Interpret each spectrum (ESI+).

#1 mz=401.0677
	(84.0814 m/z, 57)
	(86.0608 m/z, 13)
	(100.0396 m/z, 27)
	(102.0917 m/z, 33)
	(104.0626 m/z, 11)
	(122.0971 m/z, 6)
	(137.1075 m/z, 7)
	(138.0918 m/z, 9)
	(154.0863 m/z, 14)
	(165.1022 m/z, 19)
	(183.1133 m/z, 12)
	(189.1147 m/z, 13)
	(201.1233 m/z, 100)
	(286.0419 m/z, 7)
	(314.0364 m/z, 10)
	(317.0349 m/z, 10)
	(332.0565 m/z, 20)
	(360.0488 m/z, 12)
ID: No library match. No confident formula. Small ions: 165.1022 C9H13N2O+, 154.0863 C8H12NO2+, 138.0918 C8H12NO+, 137.1075 C8H13N2+, 122.0971 C8H12N+, 102.0917 C5H12NO+, 100.0396 C4H6NO2+, 84.0814 C5H10N+. Commonly read as 84.0814 (lysine or pipecolate immonium), though other structures fit. It comes off at 3.3 min.

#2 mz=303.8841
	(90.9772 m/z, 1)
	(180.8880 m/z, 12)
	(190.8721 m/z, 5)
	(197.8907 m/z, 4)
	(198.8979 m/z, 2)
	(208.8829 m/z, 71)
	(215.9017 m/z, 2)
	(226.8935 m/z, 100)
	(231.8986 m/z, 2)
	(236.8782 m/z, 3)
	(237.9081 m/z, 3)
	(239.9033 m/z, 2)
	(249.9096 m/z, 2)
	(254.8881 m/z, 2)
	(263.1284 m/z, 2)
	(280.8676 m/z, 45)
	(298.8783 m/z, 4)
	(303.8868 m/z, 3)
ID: Likely inorganic or metal-containing ion. It comes off at 3.3 min.

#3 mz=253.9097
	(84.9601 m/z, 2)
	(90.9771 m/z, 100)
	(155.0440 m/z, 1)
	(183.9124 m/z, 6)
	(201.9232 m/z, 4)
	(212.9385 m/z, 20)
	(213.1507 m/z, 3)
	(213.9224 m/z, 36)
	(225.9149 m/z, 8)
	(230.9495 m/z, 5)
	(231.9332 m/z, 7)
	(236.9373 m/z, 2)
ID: Likely inorganic or metal-containing ion. It comes off at 3.3 min.

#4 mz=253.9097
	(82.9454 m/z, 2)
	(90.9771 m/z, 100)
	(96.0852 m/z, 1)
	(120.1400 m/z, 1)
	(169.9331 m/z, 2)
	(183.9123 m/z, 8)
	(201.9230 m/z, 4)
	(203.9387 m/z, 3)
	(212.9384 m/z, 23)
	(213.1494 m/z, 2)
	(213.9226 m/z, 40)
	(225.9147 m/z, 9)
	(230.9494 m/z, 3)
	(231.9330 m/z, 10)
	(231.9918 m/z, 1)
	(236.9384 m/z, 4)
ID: Likely inorganic or metal-containing ion. It comes off at 3.4 min.

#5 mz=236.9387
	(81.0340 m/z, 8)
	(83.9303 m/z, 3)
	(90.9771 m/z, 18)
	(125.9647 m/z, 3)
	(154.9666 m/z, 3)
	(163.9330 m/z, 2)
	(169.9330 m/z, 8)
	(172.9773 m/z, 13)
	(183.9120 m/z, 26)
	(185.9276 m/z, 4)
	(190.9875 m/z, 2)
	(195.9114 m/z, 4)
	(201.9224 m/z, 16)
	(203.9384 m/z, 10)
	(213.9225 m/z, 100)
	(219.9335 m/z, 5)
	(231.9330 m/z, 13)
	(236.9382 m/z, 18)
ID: Likely inorganic or metal-containing ion. It comes off at 3.5 min.

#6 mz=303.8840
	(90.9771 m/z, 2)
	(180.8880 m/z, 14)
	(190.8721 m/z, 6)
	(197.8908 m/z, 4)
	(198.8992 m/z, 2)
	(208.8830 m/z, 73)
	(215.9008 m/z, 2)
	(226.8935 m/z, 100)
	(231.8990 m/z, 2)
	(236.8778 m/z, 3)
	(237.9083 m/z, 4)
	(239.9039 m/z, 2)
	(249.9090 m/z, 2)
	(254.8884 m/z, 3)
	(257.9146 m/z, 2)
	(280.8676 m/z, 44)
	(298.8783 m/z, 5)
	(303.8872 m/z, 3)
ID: Likely inorganic or metal-containing ion. It comes off at 3.4 min.

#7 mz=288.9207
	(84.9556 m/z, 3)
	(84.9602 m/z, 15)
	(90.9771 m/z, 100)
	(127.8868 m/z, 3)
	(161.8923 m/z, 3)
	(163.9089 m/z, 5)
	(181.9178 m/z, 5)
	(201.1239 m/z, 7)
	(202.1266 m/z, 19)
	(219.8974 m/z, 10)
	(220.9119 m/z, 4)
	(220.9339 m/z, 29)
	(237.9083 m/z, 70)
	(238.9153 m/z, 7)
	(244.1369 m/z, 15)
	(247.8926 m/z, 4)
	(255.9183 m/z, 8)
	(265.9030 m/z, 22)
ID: Likely inorganic or metal-containing ion. It comes off at 3.3 min.

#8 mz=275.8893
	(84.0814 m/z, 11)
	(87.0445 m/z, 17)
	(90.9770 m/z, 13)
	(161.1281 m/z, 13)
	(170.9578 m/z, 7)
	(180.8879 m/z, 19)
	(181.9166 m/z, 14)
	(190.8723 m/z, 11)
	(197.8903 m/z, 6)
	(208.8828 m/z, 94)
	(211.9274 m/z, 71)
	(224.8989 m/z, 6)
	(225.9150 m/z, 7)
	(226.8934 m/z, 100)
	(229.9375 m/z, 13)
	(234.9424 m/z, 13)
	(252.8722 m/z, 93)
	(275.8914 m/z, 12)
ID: Likely inorganic or metal-containing ion. It comes off at 3.4 min.

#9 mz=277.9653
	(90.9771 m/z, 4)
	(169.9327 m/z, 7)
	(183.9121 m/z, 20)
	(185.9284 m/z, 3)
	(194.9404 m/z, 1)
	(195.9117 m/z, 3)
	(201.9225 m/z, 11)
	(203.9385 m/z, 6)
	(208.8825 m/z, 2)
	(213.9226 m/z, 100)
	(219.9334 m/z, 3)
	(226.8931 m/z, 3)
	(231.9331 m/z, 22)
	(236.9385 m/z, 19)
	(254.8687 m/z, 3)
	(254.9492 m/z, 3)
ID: Likely inorganic or metal-containing ion. It comes off at 3.4 min.

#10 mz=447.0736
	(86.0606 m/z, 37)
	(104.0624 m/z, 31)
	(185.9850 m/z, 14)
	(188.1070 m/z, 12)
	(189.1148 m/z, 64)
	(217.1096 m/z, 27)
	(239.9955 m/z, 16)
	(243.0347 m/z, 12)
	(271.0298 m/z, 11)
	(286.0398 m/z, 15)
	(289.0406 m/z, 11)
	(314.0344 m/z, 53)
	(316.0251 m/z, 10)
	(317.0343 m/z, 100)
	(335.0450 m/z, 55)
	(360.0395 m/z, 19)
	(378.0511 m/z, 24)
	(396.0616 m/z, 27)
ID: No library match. No confident formula. Small ions: 86.0606 C4H8NO+. It comes off at 3.3 min.

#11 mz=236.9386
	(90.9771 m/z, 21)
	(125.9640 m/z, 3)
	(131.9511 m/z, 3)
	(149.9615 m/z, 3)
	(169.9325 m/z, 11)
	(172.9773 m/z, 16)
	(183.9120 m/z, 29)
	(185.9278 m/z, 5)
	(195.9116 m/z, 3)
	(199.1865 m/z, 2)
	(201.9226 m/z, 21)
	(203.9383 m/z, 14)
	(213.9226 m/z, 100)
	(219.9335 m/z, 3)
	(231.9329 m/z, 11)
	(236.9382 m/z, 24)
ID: Likely inorganic or metal-containing ion. It comes off at 3.4 min.

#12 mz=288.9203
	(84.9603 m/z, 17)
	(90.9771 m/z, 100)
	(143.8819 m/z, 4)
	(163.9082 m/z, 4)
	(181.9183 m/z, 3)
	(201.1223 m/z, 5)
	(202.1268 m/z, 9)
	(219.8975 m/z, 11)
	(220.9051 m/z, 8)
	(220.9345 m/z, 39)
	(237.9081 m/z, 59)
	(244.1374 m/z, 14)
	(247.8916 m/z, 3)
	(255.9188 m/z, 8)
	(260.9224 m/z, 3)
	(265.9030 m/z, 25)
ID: Likely inorganic or metal-containing ion. It comes off at 3.4 min.

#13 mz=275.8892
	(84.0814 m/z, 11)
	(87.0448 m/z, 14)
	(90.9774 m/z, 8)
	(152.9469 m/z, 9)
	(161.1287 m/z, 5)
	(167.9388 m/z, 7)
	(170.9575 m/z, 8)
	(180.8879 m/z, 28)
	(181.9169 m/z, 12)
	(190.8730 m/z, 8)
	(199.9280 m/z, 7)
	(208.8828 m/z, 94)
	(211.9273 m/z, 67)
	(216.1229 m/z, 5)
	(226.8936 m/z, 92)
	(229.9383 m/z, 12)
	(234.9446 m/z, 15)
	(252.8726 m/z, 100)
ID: Likely inorganic or metal-containing ion. It comes off at 3.5 min.

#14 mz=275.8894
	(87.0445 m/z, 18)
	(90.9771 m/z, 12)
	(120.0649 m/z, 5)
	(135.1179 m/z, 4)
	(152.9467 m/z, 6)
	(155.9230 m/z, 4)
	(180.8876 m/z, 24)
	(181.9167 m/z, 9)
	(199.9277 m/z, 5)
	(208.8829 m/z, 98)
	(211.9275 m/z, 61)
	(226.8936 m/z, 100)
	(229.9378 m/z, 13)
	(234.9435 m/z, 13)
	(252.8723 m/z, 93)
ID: Likely inorganic or metal-containing ion. It comes off at 3.3 min.

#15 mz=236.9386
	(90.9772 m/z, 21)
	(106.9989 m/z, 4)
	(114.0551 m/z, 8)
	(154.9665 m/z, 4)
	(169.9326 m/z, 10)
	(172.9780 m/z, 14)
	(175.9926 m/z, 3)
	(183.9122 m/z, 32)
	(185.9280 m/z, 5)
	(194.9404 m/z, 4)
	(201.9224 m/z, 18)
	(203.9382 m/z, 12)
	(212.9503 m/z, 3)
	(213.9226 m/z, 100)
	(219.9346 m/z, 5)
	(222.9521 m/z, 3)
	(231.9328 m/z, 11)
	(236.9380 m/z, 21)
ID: Likely inorganic or metal-containing ion. It comes off at 3.3 min.

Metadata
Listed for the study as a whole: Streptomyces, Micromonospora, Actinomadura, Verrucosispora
MS platform: Q Exactive
Time: 7 days
Material: bacterial culture crude extract
Extract: ethyl acetate
Medium: medium A1
Method: Q Exactive, C18, positive mode
Strain: PTE-075
Data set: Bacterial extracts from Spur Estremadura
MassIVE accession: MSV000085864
